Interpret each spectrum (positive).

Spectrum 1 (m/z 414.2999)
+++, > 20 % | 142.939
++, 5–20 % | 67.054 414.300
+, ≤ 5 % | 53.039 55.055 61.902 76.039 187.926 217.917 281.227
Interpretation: Ion formula C26H40NO3+; adduct and structure open. A better scan would help confirm this. Some main peaks are unassigned, so the spectrum may be mixed. Retention time: 8.8 min.

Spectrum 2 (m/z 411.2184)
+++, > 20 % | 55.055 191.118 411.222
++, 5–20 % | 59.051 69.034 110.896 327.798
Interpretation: [M+H]+ of C23H27FN4O2, probably Risperidone, Cc1nc2n(c(=O)c1CCN1CCC(c3noc4cc(F)ccc34)CC1)CCCC2. Likely class: Pyridopyrimidines. Retention time: 7.0 min.
Structure candidates for C23H27FN4O2 [M+H]+, most likely first: Risperidone, Cc1nc2n(c(=O)c1CCN1CCC(c3noc4cc(F)ccc34)CC1)CCCC2 (90%); none of these (10%)
Fragment ions: 55.055: C4H7+; 69.034: C4H5O+; 191.118: C11H15N2O+ (*CCc1c(C)nc2n(c1=O)CCCC2); 411.222: precursor

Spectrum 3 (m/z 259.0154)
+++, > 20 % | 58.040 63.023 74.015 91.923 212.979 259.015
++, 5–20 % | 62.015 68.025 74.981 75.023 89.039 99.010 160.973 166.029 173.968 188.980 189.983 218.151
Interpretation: Fragments with one fitting formula: 89.039 C7H5+, 68.025 C2H2N3+, 63.023 C5H3+. No confident formula. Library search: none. Retention time: 6.2 min.

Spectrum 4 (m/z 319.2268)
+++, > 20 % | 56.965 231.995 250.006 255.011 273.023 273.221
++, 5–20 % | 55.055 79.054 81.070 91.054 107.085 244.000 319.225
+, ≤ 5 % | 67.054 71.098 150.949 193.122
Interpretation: C20H31O3+; most likely C20H30O3 as [M+H]+. No structure assigned. Some main peaks are unassigned, so the spectrum may be mixed. Retention time: 9.5 min.

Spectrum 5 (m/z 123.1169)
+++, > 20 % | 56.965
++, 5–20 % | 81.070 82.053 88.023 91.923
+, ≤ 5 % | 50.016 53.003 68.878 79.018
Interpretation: Best ion formula, uncertain: C9H15+. This spectrum alone may not be enough to confirm it. Some main peaks are unassigned, so the spectrum may be mixed. Retention time: 14.6 min.

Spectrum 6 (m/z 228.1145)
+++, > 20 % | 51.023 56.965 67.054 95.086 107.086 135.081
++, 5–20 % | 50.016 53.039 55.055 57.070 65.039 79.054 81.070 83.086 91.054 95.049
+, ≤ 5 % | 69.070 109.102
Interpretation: Fragments with one fitting formula: 135.081 C9H11O+, 107.086 C8H11+, 95.086 C7H11+, 95.049 C6H7O+, 91.054 C7H7+, 83.086 C6H11+, 81.070 C6H9+, 79.054 C6H7+, 67.054 C5H7+, 65.039 C5H5+, 57.070 C4H9+, 55.055 C4H7+, 53.039 C4H5+, 51.023 C4H3+. Possible markers: 91.054 (benzyl or tropylium). No confident formula. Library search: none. Retention time: 11.5 min.

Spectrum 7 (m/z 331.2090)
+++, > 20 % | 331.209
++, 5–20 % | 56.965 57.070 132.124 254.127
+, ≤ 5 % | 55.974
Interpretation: Ion formula C15H32NaO6+; adduct and structure open. Another ion of the same compound would help confirm this. Retention time: 7.1 min.

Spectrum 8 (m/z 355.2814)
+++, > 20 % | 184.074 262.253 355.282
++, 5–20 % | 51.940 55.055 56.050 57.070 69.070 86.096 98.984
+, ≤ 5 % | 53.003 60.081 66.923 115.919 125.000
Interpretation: Fragments with one fitting formula: 86.096 C5H12N+, 69.070 C5H9+, 60.081 C3H10N+, 57.070 C4H9+, 56.050 C3H6N+, 55.055 C4H7+. No confident formula. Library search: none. Retention time: 15.0 min.

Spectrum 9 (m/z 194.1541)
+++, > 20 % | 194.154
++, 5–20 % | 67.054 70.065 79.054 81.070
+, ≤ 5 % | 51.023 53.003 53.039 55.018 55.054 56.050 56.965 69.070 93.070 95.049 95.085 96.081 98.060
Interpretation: C12H20NO+; most likely C12H19NO as [M+H]+. No structure assigned. Retention time: 12.9 min.
Structure candidates for C12H19NO [M+H]+, most likely first: 1-azatricyclo[7.3.1.05,13]tridecan-2-one, O=C1CCC2CCCC3CCCN1C32 (15%); 4-methyl-9-azatricyclo[7.3.0.03,5]dodecan-8-one, CC1C2CCC(=O)N3CCCC3CC12 (6%); C=CCC1CCCC(=O)N2CCCC12 (5%); none of these (74%)
Fragment ions: 51.023: C4H3+ (loss of C8H17NO); 53.003: C3HO+ (loss of C9H19N); 53.039: C4H5+ (loss of C8H15NO); 55.018: C3H3O+ (loss of C9H17N); 55.054: C4H7+ (loss of C8H13NO); 56.050: C3H6N+ (loss of C9H14O); 67.054: C5H7+ (loss of C7H13NO); 69.070: C5H9+ (loss of C7H11NO); 70.065: C4H8N+ (loss of C8H12O); 79.054: C6H7+ (loss of C6H13NO); 81.070: C6H9+ (loss of C6H11NO); 93.070: C7H9+ (loss of C5H11NO); 95.049: C6H7O+ (loss of C6H13N); 95.085: C7H11+ (loss of C5H9NO); 96.081: C6H10N+ (loss of C6H10O); 98.060: C5H8NO+ (loss of C7H12); 194.154: precursor

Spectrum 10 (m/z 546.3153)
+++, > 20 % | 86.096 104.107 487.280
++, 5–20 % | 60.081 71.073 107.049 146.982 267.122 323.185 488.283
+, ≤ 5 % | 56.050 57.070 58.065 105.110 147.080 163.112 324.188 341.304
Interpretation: Fragments with one fitting formula: 107.049 C7H7O+, 104.107 C5H14NO+, 86.096 C5H12N+, 60.081 C3H10N+. Possible markers: 104.107 (choline), 86.096 (leucine or isoleucine immonium). Formula candidates: C25H50NNaO8P+ (score 0.24, explains 91%). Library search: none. Retention time: 14.7 min.

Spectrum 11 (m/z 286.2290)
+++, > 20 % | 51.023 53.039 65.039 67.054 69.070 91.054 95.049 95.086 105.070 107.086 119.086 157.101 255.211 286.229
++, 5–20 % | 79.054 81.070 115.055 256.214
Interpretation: Fragments with one fitting formula: 157.101 C12H13+, 119.086 C9H11+, 115.055 C9H7+, 107.086 C8H11+, 105.070 C8H9+, 95.086 C7H11+, 91.054 C7H7+, 81.070 C6H9+, 79.054 C6H7+, 69.070 C5H9+, 67.054 C5H7+, 65.039 C5H5+, 53.039 C4H5+, 51.023 C4H3+. Possible markers: 91.054 (benzyl or tropylium). No confident formula. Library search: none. Retention time: 15.4 min.

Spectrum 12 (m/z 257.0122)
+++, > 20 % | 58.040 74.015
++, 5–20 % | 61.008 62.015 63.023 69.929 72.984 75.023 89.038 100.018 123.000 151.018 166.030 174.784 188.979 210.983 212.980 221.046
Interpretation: Fragments with one fitting formula: 89.038 C7H5+, 63.023 C5H3+. No confident formula. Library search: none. Retention time: 6.3 min.

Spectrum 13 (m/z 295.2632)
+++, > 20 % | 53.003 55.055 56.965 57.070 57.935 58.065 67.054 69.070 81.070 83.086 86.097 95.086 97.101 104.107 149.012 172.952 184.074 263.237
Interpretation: Precursor loses CH4O to 263.237. Fragments with one fitting formula: 97.101 C7H13+, 95.086 C7H11+, 86.097 C5H12N+, 83.086 C6H11+, 81.070 C6H9+, 69.070 C5H9+, 67.054 C5H7+, 58.065 C3H8N+, 57.070 C4H9+, 55.055 C4H7+. No confident formula. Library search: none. Retention time: 12.1 min.

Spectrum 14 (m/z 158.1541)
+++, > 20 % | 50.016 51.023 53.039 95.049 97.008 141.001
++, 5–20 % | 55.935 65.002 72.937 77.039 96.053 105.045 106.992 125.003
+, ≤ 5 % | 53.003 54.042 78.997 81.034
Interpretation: Best ion formula, uncertain: C9H20NO+. This spectrum alone may not be enough to confirm it. Retention time: 8.7 min.

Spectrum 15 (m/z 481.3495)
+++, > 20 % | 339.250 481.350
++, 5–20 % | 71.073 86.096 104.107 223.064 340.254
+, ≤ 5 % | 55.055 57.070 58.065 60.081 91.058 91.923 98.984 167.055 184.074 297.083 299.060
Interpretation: Fragments with one fitting formula: 104.107 C5H14NO+, 86.096 C5H12N+, 60.081 C3H10N+, 58.065 C3H8N+, 57.070 C4H9+, 55.055 C4H7+. Possible markers: 104.107 (choline). No confident formula. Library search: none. Retention time: 14.4 min.

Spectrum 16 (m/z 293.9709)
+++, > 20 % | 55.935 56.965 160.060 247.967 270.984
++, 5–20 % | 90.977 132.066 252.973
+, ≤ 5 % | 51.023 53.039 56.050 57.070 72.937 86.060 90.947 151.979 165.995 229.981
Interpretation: Reads as inorganic or metal-containing ion. Retention time: 6.3 min.

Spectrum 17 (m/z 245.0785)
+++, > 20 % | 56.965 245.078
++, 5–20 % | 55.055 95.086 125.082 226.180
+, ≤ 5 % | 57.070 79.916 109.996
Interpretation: Ion formula C12H14NaO4+; adduct and structure open. Another ion of the same compound would help confirm this. Retention time: 10.3 min.

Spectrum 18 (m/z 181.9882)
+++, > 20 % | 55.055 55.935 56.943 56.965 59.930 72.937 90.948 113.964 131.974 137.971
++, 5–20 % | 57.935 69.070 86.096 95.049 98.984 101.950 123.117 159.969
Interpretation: Reads as inorganic or metal-containing ion. Retention time: 10.9 min.

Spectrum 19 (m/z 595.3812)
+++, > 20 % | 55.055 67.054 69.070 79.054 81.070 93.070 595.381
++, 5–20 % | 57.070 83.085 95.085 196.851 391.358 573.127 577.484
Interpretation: Formula candidates: C37H55O4S+ (score 0.66, explains 85%); C31H56NaO9+ (score 0.25, explains 85%). Assuming C37H55O4S+: peaks explained: 391.358 C26H47O2+, 95.085 C7H11+, 93.070 C7H9+, 83.085 C6H11+, 81.070 C6H9+, 79.054 C6H7+, 69.070 C5H9+, 67.054 C5H7+, 57.070 C4H9+, 55.055 C4H7+. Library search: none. Retention time: 13.6 min.

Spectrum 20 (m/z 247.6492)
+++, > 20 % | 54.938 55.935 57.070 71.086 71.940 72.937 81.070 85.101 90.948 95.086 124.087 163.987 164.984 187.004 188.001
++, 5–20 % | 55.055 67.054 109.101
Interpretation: No confident formula. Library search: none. Retention time: 13.1 min.

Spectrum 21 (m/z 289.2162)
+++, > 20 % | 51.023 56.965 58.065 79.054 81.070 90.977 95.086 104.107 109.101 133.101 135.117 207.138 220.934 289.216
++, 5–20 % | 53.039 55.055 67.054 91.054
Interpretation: Fragments with one fitting formula: 135.117 C10H15+, 133.101 C10H13+, 109.101 C8H13+, 95.086 C7H11+, 91.054 C7H7+, 81.070 C6H9+, 79.054 C6H7+, 67.054 C5H7+, 58.065 C3H8N+, 55.055 C4H7+, 53.039 C4H5+, 51.023 C4H3+. Possible markers: 91.054 (benzyl or tropylium). No confident formula. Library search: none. Retention time: 9.5 min.

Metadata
Organism or sample type: Homo sapiens
Acquired on: Q Exactive
Sample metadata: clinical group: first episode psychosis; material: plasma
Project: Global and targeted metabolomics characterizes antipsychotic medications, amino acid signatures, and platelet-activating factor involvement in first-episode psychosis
